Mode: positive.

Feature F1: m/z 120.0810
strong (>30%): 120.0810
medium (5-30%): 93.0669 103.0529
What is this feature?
Best ion formula, uncertain: C8H10N+. This scan alone may not settle the call. Elutes at 0.8 min.

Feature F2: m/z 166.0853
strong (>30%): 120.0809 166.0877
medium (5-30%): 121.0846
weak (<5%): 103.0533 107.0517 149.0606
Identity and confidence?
Composition C9H12NO2+; not identified further. This scan alone may not settle the call. Elutes at 0.9 min.
Fragment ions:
  166.0877 precursor
  149.0606 C9H9O2+ (NH3 lost)
  120.0809 C8H10N+ (CH2O2 lost)

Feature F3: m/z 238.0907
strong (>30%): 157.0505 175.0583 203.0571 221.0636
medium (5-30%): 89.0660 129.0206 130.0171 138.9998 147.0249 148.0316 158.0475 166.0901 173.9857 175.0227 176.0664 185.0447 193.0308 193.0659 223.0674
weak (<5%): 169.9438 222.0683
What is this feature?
Best ion formula, uncertain: C8H16NO7+. This ion alone may not settle the call. Elutes at 1.6 min.

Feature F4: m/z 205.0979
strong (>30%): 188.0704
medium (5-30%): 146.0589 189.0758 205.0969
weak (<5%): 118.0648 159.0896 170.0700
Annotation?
Ion C11H13N2O2+, likely [M+H]+ of C11H12N2O2; structure open. This scan alone may not settle the call. Elutes at 1.8 min.
Possible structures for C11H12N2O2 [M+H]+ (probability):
  Tryptophan, NC(Cc1c[nH]c2ccccc12)C(=O)O 37%
  2-(1H-indol-3-ylmethylamino)acetic acid, O=C(O)CNCc1c[nH]c2ccccc12 18%
  not listed 45%
Fragment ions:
  205.0969 precursor
  188.0704 C11H10NO2+ (NH3 lost)

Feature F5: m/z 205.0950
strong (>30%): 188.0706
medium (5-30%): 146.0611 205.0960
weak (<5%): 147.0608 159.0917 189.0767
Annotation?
[M+H]+ of C11H12N2O2, probably Tryptophan, NC(Cc1c[nH]c2ccccc12)C(=O)O. Likely class: Indoles and derivatives. Elutes at 1.8 min.
Possible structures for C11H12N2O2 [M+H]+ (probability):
  Tryptophan, NC(Cc1c[nH]c2ccccc12)C(=O)O 77%
  not listed 23%
Fragment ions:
  205.0960 precursor
  188.0706 C11H10NO2+ (NH3 lost)
  146.0611 C9H8NO+ (C2H5NO lost)

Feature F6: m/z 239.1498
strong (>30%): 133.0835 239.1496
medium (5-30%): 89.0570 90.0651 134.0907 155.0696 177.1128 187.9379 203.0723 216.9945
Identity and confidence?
Best ion formula, uncertain: C10H23O6+. Elutes at 2.1 min.

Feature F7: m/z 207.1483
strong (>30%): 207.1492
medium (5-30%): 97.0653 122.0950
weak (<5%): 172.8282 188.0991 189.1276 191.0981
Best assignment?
Best ion formula, uncertain: C12H19N2O+. This scan alone may not settle the call. Elutes at 2.2 min.

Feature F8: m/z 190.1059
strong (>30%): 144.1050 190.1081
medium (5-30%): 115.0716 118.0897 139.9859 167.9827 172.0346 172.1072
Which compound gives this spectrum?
Composition C8H16NO4+; not identified further. This scan alone may not settle the call. Some main peaks are unassigned, so the spectrum may be mixed. Elutes at 2.2 min.

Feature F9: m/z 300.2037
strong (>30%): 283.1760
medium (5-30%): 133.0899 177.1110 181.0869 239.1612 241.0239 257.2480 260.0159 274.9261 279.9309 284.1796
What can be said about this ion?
Unassigned. Elutes at 2.3 min.

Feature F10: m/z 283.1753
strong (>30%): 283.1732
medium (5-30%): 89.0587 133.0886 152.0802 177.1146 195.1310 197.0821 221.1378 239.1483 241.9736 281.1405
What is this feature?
Composition C12H27O7+; not identified further. Elutes at 2.3 min.

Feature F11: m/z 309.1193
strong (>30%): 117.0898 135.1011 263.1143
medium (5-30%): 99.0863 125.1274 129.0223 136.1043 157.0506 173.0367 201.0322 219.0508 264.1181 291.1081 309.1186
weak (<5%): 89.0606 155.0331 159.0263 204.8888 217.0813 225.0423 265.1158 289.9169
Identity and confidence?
Candidate ion formulas, none certain: C13H17N4O5+ (score 0.51, explains 64%). If right, neutral C13H16N4O5, [M+H]+. Under C13H17N4O5+: peaks explained: 291.1081 C13H15N4O4+, 263.1143 C12H15N4O3+, 219.0508 C9H7N4O3+. Losses from the precursor: H2O to 291.1081, CH2O2 to 263.1143. Elutes at 2.4 min.

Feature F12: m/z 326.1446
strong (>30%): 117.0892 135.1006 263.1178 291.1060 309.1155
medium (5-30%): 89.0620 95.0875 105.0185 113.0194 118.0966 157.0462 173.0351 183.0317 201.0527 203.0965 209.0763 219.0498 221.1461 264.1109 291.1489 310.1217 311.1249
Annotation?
Small ions: 135.1006 C6H15O3+, 118.0966 C4H12N3O+, 105.0185 C3H5O4+. Elutes at 2.4 min.

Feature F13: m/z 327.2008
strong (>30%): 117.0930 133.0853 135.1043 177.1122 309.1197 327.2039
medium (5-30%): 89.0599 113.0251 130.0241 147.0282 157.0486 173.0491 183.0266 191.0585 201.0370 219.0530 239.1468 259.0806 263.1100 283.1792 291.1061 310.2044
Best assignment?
Composition C14H31O8+; not identified further. This scan alone may not settle the call. Some main peaks are unassigned, so the spectrum may be mixed. Elutes at 2.5 min.

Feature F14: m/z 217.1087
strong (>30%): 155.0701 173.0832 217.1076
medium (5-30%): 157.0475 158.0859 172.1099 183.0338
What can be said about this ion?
Best ion formula, uncertain: C10H17O5+. This scan alone may not settle the call. Elutes at 2.5 min.

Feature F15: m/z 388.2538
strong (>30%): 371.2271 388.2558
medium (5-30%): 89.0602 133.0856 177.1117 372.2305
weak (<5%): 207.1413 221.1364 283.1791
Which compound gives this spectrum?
[M+NH4]+ of C16H34O9, probably Octaethylene glycol, OCCOCCOCCOCCOCCOCCOCCOCCO. Likely class: Organooxygen compounds. Elutes at 2.6 min.
Possible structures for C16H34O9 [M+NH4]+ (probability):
  Octaethylene glycol, OCCOCCOCCOCCOCCOCCOCCOCCO 89%
  not listed 11%
Fragment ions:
  388.2558 precursor
  371.2271 C16H35O9+ (NH3 lost)
  177.1117 C8H17O4+
  133.0856 C6H13O3+
  89.0602 C4H9O2+

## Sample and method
Source: Homo sapiens
Acquired on: maXis
Preparation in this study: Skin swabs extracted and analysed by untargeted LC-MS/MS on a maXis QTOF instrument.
Sample: material: skin swab; clinical group: psoriasis
Title: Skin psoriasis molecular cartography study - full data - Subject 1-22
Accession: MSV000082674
